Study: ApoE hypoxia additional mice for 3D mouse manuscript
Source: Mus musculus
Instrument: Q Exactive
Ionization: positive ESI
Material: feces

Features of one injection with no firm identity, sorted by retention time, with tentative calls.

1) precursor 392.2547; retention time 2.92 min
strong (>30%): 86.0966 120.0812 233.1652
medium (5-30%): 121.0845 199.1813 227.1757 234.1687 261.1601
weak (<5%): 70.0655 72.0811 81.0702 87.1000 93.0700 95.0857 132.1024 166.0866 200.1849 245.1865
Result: Tentatively Leu-Phe-Ile, CCC(C)C(NC(=O)C(Cc1ccccc1)NC(=O)C(N)CC(C)C)C(=O)O or a related isomer (C21H33N3O4, [M+H]+).
Assigned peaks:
261.1601 C15H21N2O2+
245.1865 C12H25N2O3+
233.1652 C14H21N2O+
227.1757 C12H23N2O2+
199.1813 C11H23N2O+
120.0812 C8H10N+
86.0966 C5H12N+
70.0655 C4H8N+
Ranked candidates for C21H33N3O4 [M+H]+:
Ile-Phe-Ile, CCC(C)C(N)C(=O)NC(Cc1ccccc1)C(=O)NC(C(=O)O)C(C)CC 0.09
Leu-Phe-Ile, CCC(C)C(NC(=O)C(Cc1ccccc1)NC(=O)C(N)CC(C)C)C(=O)O 0.07
Leu-Phe-Leu, CC(C)CC(N)C(=O)NC(Cc1ccccc1)C(=O)NC(CC(C)C)C(=O)O 0.05
Ile-Phe-Leu, CCC(C)C(N)C(=O)NC(Cc1ccccc1)C(=O)NC(CC(C)C)C(=O)O 0.03
something else 0.76

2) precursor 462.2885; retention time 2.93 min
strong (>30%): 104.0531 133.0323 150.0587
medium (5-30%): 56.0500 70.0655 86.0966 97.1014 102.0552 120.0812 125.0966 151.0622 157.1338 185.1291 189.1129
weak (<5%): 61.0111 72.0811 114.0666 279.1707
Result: By mass alone: 157.1338 C8H17N2O+, 125.0966 C8H13O+, 120.0812 C8H10N+, 102.0552 C4H8NO2+, 97.1014 C7H13+, 86.0966 C5H12N+, 70.0655 C4H8N+, 56.0500 C3H6N+. Commonly read as 86.0966 (leucine or isoleucine immonium), though other structures fit. Ranked ion formulas (unconfirmed): C23H44NO6S+ 0.47.

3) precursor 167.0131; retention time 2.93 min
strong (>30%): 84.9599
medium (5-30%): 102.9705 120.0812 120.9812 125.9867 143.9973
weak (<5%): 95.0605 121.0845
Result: Probably not a sample metabolite as such: calcium adduct ion, CaC5H7N2O2+.

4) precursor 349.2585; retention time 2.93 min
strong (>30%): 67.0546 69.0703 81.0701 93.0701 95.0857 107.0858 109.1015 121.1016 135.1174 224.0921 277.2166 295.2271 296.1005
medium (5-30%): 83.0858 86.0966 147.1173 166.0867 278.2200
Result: Neutral losses: 3 H2O to 295.2271. By mass alone: 147.1173 C11H15+, 135.1174 C10H15+, 121.1016 C9H13+, 109.1015 C8H13+, 107.0858 C8H11+, 95.0857 C7H11+, 93.0701 C7H9+, 86.0966 C5H12N+, 83.0858 C6H11+, 81.0701 C6H9+, 69.0703 C5H9+, 67.0546 C5H7+. Commonly read as 86.0966 (leucine or isoleucine immonium), though other structures fit.

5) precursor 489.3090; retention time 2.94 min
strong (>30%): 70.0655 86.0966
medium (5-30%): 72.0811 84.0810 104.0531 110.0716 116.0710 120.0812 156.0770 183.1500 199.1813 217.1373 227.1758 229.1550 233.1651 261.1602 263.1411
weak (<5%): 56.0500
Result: Tentative composition C26H41N4O5+. This scan alone may not settle the call.
Assigned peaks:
261.1602 C15H21N2O2+
233.1651 C14H21N2O+
229.1550 C11H21N2O3+
227.1758 C12H23N2O2+
199.1813 C11H23N2O+
183.1500 C10H19N2O+
156.0770 C6H10N3O2+
120.0812 C8H10N+
116.0710 C5H10NO2+
110.0716 C5H8N3+
86.0966 C5H12N+
84.0810 C5H10N+
72.0811 C4H10N+
70.0655 C4H8N+
56.0500 C3H6N+

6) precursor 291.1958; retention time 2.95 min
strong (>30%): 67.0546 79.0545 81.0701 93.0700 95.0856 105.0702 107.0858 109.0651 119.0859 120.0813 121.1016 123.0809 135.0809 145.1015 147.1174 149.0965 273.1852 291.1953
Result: Neutral losses: H2O to 273.1852. By mass alone: 149.0965 C10H13O+, 147.1174 C11H15+, 145.1015 C11H13+, 135.0809 C9H11O+, 123.0809 C8H11O+, 121.1016 C9H13+, 119.0859 C9H11+, 109.0651 C7H9O+, 107.0858 C8H11+, 105.0702 C8H9+, 95.0856 C7H11+, 93.0700 C7H9+, 81.0701 C6H9+, 79.0545 C6H7+, 67.0546 C5H7+.

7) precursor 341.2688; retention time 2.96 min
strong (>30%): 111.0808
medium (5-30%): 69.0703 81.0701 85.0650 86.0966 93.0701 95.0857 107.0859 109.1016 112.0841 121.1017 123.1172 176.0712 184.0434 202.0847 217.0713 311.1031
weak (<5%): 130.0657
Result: Ion C20H37O4+, likely [M+H]+ of C20H36O4; structure open.
Assigned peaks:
123.1172 C9H15+
121.1017 C9H13+
111.0808 C7H11O+
109.1016 C8H13+
107.0859 C8H11+
95.0857 C7H11+
93.0701 C7H9+
85.0650 C5H9O+
81.0701 C6H9+
69.0703 C5H9+

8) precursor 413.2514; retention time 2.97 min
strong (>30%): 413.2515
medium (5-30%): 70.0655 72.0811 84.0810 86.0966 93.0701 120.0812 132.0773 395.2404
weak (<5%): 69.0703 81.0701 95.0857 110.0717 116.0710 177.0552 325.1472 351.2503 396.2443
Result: Neutral losses: H2O to 395.2404. Ranked ion formulas (unconfirmed): C18H33N6O5+ 0.89. The first would be C18H32N6O5 as [M+H]+. Under C18H33N6O5+: fragments: 395.2404 C18H31N6O4+, 351.2503 C17H31N6O2+, 177.0552 C10H9O3+, 132.0773 C4H10N3O2+, 120.0812 C8H10N+, 116.0710 C5H10NO2+, 110.0717 C5H8N3+, 95.0857 C7H11+, 93.0701 C7H9+, 86.0966 C5H12N+, 84.0810 C5H10N+, 81.0701 C6H9+, 72.0811 C4H10N+, 70.0655 C4H8N+, 69.0703 C5H9+.
